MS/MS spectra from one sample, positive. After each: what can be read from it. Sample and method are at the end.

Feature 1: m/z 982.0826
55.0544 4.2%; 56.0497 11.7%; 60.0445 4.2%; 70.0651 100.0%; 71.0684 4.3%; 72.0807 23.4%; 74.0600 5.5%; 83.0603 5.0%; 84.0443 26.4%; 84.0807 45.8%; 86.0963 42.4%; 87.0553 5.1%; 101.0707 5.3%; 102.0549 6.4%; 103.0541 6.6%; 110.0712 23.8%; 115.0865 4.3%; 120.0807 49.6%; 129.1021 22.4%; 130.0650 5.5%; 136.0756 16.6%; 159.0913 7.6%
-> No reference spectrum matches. Formula: undetermined. By mass alone: 159.0913 C10H11N2+, 136.0756 C8H10NO+, 130.0650 C9H8N+, 110.0712 C5H8N3+, 103.0541 C8H7+, 102.0549 C4H8NO2+, 101.0707 C4H9N2O+, 87.0553 C3H7N2O+, 86.0963 C5H12N+, 84.0807 C5H10N+, 84.0443 C4H6NO+, 83.0603 C4H7N2+, 74.0600 C3H8NO+, 72.0807 C4H10N+, 70.0651 C4H8N+, 56.0497 C3H6N+. Commonly read as 136.0756 (tyrosine immonium), 110.0712 (histidine immonium), 86.0963 (leucine or isoleucine immonium), though other structures fit. Retention 5.3 min.

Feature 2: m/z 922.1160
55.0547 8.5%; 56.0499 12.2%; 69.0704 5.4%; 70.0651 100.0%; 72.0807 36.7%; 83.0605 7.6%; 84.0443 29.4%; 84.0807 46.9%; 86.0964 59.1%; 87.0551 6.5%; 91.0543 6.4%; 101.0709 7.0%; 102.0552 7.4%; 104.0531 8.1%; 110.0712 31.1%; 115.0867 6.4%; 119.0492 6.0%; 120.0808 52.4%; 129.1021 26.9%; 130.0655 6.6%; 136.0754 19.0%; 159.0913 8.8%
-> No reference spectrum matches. Formula: undetermined. By mass alone: 159.0913 C10H11N2+, 136.0754 C8H10NO+, 130.0655 C9H8N+, 115.0867 C5H11N2O+, 110.0712 C5H8N3+, 102.0552 C4H8NO2+, 101.0709 C4H9N2O+, 91.0543 C7H7+, 87.0551 C3H7N2O+, 86.0964 C5H12N+, 84.0807 C5H10N+, 84.0443 C4H6NO+, 83.0605 C4H7N2+, 72.0807 C4H10N+, 70.0651 C4H8N+, 69.0704 C5H9+, 56.0499 C3H6N+, 55.0547 C4H7+. Commonly read as 136.0754 (tyrosine immonium), 110.0712 (histidine immonium), 86.0964 (leucine or isoleucine immonium), though other structures fit. Retention 5.3 min.

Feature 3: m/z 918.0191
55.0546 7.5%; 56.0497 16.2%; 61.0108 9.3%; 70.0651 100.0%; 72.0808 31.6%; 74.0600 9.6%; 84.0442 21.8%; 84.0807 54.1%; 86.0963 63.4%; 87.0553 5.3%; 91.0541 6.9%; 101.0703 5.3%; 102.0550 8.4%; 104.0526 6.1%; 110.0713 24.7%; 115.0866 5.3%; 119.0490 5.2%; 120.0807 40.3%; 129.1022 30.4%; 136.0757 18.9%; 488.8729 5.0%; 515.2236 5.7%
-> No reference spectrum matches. Formula: undetermined. By mass alone: 136.0757 C8H10NO+, 115.0866 C5H11N2O+, 110.0713 C5H8N3+, 102.0550 C4H8NO2+, 91.0541 C7H7+, 87.0553 C3H7N2O+, 86.0963 C5H12N+, 84.0807 C5H10N+, 84.0442 C4H6NO+, 74.0600 C3H8NO+, 72.0808 C4H10N+, 70.0651 C4H8N+, 56.0497 C3H6N+, 55.0546 C4H7+. Commonly read as 136.0757 (tyrosine immonium), 110.0713 (histidine immonium), 86.0963 (leucine or isoleucine immonium), though other structures fit. Retention 5.3 min.

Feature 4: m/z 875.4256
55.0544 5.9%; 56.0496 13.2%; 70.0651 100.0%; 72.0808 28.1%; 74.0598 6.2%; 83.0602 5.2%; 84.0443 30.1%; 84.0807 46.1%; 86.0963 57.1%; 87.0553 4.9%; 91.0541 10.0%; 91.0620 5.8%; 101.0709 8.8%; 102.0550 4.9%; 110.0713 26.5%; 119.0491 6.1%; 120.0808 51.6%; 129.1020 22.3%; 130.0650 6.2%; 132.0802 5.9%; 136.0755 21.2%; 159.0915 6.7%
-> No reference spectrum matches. Formula: undetermined. By mass alone: 159.0915 C10H11N2+, 136.0755 C8H10NO+, 132.0802 C9H10N+, 130.0650 C9H8N+, 110.0713 C5H8N3+, 101.0709 C4H9N2O+, 91.0541 C7H7+, 86.0963 C5H12N+, 84.0807 C5H10N+, 84.0443 C4H6NO+, 83.0602 C4H7N2+, 74.0598 C3H8NO+, 72.0808 C4H10N+, 70.0651 C4H8N+, 56.0496 C3H6N+, 55.0544 C4H7+. Commonly read as 136.0755 (tyrosine immonium), 110.0713 (histidine immonium), 86.0963 (leucine or isoleucine immonium), though other structures fit. Retention 5.3 min.

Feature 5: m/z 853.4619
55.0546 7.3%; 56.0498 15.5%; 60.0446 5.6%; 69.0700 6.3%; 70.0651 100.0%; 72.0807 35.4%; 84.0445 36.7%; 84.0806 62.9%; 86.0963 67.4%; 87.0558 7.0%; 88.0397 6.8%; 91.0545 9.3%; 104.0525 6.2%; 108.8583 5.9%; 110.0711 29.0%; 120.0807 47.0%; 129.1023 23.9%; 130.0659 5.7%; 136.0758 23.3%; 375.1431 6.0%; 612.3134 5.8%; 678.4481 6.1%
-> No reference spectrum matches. Formula: undetermined. By mass alone: 136.0758 C8H10NO+, 110.0711 C5H8N3+, 91.0545 C7H7+, 88.0397 C3H6NO2+, 86.0963 C5H12N+, 84.0806 C5H10N+, 84.0445 C4H6NO+, 72.0807 C4H10N+, 70.0651 C4H8N+, 69.0700 C5H9+, 60.0446 C2H6NO+, 56.0498 C3H6N+, 55.0546 C4H7+. Commonly read as 136.0758 (tyrosine immonium), 110.0711 (histidine immonium), 86.0963 (leucine or isoleucine immonium), though other structures fit. Retention 5.3 min.

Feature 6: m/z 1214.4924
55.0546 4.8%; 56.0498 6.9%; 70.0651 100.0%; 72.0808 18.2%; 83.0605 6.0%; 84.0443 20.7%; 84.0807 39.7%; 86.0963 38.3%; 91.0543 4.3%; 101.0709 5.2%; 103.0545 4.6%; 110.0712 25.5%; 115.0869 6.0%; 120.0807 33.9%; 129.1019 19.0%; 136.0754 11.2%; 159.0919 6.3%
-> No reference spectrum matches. Formula: undetermined. By mass alone: 159.0919 C10H11N2+, 136.0754 C8H10NO+, 115.0869 C5H11N2O+, 110.0712 C5H8N3+, 101.0709 C4H9N2O+, 86.0963 C5H12N+, 84.0807 C5H10N+, 84.0443 C4H6NO+, 83.0605 C4H7N2+, 72.0808 C4H10N+, 70.0651 C4H8N+, 56.0498 C3H6N+. Commonly read as 110.0712 (histidine immonium), 86.0963 (leucine or isoleucine immonium), 84.0807 (lysine or pipecolate immonium), though other structures fit. Retention 5.3 min.

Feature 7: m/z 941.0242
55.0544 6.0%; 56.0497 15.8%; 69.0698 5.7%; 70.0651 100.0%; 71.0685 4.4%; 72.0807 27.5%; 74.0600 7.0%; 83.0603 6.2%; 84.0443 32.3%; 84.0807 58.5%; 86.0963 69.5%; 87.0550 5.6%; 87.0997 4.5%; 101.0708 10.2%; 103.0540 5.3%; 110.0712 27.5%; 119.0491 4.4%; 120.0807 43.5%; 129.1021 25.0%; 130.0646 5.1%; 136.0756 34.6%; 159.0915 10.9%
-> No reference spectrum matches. Formula: undetermined. By mass alone: 159.0915 C10H11N2+, 136.0756 C8H10NO+, 130.0646 C9H8N+, 110.0712 C5H8N3+, 103.0540 C8H7+, 101.0708 C4H9N2O+, 87.0550 C3H7N2O+, 86.0963 C5H12N+, 84.0807 C5H10N+, 84.0443 C4H6NO+, 83.0603 C4H7N2+, 74.0600 C3H8NO+, 72.0807 C4H10N+, 70.0651 C4H8N+, 69.0698 C5H9+, 56.0497 C3H6N+, 55.0544 C4H7+. Commonly read as 136.0756 (tyrosine immonium), 110.0712 (histidine immonium), 86.0963 (leucine or isoleucine immonium), though other structures fit. Retention 5.3 min.

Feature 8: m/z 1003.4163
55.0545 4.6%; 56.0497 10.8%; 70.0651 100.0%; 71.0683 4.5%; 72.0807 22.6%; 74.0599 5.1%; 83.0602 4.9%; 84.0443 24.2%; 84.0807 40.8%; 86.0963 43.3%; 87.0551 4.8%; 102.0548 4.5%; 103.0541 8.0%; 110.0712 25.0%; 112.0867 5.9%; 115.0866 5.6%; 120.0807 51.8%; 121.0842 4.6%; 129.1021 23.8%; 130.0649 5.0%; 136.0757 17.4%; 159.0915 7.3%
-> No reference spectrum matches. Formula: undetermined. By mass alone: 159.0915 C10H11N2+, 136.0757 C8H10NO+, 130.0649 C9H8N+, 115.0866 C5H11N2O+, 112.0867 C5H10N3+, 110.0712 C5H8N3+, 103.0541 C8H7+, 86.0963 C5H12N+, 84.0807 C5H10N+, 84.0443 C4H6NO+, 74.0599 C3H8NO+, 72.0807 C4H10N+, 70.0651 C4H8N+, 56.0497 C3H6N+. Commonly read as 136.0757 (tyrosine immonium), 110.0712 (histidine immonium), 86.0963 (leucine or isoleucine immonium), though other structures fit. Retention 5.3 min.

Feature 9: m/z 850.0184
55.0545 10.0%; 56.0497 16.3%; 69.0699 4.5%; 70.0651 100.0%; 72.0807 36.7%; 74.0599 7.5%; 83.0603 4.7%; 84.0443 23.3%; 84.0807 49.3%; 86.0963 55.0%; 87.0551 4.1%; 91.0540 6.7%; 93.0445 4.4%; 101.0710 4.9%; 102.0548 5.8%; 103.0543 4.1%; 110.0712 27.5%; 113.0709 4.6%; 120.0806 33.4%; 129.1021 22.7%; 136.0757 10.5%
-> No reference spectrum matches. Formula: undetermined. By mass alone: 136.0757 C8H10NO+, 110.0712 C5H8N3+, 102.0548 C4H8NO2+, 91.0540 C7H7+, 86.0963 C5H12N+, 84.0807 C5H10N+, 84.0443 C4H6NO+, 74.0599 C3H8NO+, 72.0807 C4H10N+, 70.0651 C4H8N+, 56.0497 C3H6N+, 55.0545 C4H7+. Commonly read as 110.0712 (histidine immonium), 86.0963 (leucine or isoleucine immonium), 84.0807 (lysine or pipecolate immonium), though other structures fit. Retention 5.3 min.

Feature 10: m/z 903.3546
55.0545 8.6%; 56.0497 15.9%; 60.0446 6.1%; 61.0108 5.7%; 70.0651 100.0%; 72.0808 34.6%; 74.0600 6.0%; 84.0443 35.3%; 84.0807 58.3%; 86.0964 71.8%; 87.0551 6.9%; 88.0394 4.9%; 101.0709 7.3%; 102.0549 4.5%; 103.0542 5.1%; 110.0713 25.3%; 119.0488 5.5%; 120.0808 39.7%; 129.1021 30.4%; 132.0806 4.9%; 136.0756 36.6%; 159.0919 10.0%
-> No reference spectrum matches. Formula: undetermined. By mass alone: 159.0919 C10H11N2+, 136.0756 C8H10NO+, 110.0713 C5H8N3+, 103.0542 C8H7+, 101.0709 C4H9N2O+, 87.0551 C3H7N2O+, 86.0964 C5H12N+, 84.0807 C5H10N+, 84.0443 C4H6NO+, 74.0600 C3H8NO+, 72.0808 C4H10N+, 70.0651 C4H8N+, 60.0446 C2H6NO+, 56.0497 C3H6N+, 55.0545 C4H7+. Commonly read as 136.0756 (tyrosine immonium), 110.0713 (histidine immonium), 86.0964 (leucine or isoleucine immonium), though other structures fit. Retention 5.3 min.

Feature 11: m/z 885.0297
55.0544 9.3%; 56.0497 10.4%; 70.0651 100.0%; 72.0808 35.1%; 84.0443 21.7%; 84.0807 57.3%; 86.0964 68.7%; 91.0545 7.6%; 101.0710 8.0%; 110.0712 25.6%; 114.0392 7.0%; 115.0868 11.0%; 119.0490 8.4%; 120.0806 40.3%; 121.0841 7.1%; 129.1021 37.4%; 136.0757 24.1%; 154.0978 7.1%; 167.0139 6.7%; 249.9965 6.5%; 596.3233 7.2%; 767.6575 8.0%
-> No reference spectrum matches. Formula: undetermined. By mass alone: 154.0978 C7H12N3O+, 136.0757 C8H10NO+, 115.0868 C5H11N2O+, 110.0712 C5H8N3+, 101.0710 C4H9N2O+, 91.0545 C7H7+, 86.0964 C5H12N+, 84.0807 C5H10N+, 84.0443 C4H6NO+, 72.0808 C4H10N+, 70.0651 C4H8N+, 56.0497 C3H6N+, 55.0544 C4H7+. Commonly read as 136.0757 (tyrosine immonium), 110.0712 (histidine immonium), 86.0964 (leucine or isoleucine immonium), though other structures fit. Retention 5.3 min.

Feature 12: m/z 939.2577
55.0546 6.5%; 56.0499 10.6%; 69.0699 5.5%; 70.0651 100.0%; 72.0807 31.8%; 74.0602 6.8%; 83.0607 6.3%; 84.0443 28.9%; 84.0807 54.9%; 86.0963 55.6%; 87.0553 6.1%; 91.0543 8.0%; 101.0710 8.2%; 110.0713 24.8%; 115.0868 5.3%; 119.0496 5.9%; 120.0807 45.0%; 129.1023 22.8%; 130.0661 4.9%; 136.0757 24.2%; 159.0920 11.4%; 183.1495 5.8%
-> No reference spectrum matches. Formula: undetermined. By mass alone: 159.0920 C10H11N2+, 136.0757 C8H10NO+, 115.0868 C5H11N2O+, 110.0713 C5H8N3+, 101.0710 C4H9N2O+, 91.0543 C7H7+, 87.0553 C3H7N2O+, 86.0963 C5H12N+, 84.0807 C5H10N+, 84.0443 C4H6NO+, 83.0607 C4H7N2+, 74.0602 C3H8NO+, 72.0807 C4H10N+, 70.0651 C4H8N+, 69.0699 C5H9+, 56.0499 C3H6N+, 55.0546 C4H7+. Commonly read as 136.0757 (tyrosine immonium), 110.0713 (histidine immonium), 86.0963 (leucine or isoleucine immonium), though other structures fit. Retention 5.3 min.

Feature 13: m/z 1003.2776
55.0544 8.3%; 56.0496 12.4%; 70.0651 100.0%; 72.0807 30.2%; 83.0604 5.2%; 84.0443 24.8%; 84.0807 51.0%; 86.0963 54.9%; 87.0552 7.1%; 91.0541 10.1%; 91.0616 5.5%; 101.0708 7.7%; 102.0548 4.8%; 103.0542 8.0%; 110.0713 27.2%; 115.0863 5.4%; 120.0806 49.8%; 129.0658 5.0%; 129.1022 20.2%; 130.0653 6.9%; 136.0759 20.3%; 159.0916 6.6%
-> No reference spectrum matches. Formula: undetermined. By mass alone: 159.0916 C10H11N2+, 136.0759 C8H10NO+, 130.0653 C9H8N+, 115.0863 C5H11N2O+, 110.0713 C5H8N3+, 103.0542 C8H7+, 101.0708 C4H9N2O+, 91.0541 C7H7+, 87.0552 C3H7N2O+, 86.0963 C5H12N+, 84.0807 C5H10N+, 84.0443 C4H6NO+, 83.0604 C4H7N2+, 72.0807 C4H10N+, 70.0651 C4H8N+, 56.0496 C3H6N+, 55.0544 C4H7+. Commonly read as 136.0759 (tyrosine immonium), 110.0713 (histidine immonium), 86.0963 (leucine or isoleucine immonium), though other structures fit. Retention 5.4 min.

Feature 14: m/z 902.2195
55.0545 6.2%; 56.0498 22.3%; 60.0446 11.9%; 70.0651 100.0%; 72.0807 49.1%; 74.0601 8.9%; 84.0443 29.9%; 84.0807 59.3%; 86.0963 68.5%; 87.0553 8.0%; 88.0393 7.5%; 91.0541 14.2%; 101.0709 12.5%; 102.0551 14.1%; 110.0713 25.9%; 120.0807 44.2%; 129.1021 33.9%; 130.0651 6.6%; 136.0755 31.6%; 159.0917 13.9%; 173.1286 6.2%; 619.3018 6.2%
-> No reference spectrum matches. Formula: undetermined. By mass alone: 173.1286 C8H17N2O2+, 159.0917 C10H11N2+, 136.0755 C8H10NO+, 130.0651 C9H8N+, 110.0713 C5H8N3+, 102.0551 C4H8NO2+, 101.0709 C4H9N2O+, 91.0541 C7H7+, 88.0393 C3H6NO2+, 87.0553 C3H7N2O+, 86.0963 C5H12N+, 84.0807 C5H10N+, 84.0443 C4H6NO+, 74.0601 C3H8NO+, 72.0807 C4H10N+, 70.0651 C4H8N+, 60.0446 C2H6NO+, 56.0498 C3H6N+, 55.0545 C4H7+. Commonly read as 136.0755 (tyrosine immonium), 110.0713 (histidine immonium), 86.0963 (leucine or isoleucine immonium), though other structures fit. Retention 5.4 min.

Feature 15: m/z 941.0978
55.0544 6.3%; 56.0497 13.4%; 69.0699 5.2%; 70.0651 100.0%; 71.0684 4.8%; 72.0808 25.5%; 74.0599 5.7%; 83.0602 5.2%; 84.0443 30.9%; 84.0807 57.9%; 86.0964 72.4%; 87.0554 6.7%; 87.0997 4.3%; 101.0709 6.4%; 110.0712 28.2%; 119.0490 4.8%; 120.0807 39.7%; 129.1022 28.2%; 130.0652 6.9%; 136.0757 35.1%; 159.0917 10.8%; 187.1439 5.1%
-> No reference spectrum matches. Formula: undetermined. By mass alone: 159.0917 C10H11N2+, 136.0757 C8H10NO+, 130.0652 C9H8N+, 110.0712 C5H8N3+, 101.0709 C4H9N2O+, 87.0554 C3H7N2O+, 86.0964 C5H12N+, 84.0807 C5H10N+, 84.0443 C4H6NO+, 83.0602 C4H7N2+, 74.0599 C3H8NO+, 72.0808 C4H10N+, 70.0651 C4H8N+, 69.0699 C5H9+, 56.0497 C3H6N+, 55.0544 C4H7+. Commonly read as 136.0757 (tyrosine immonium), 110.0712 (histidine immonium), 86.0964 (leucine or isoleucine immonium), though other structures fit. Retention 5.4 min.

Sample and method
Source: Mus musculus
Instrument: Q Exactive
Material: liver
Genotype: wild type
Extract: 70% methanol
Project: BAAT knockout mouse metabolome
MassIVE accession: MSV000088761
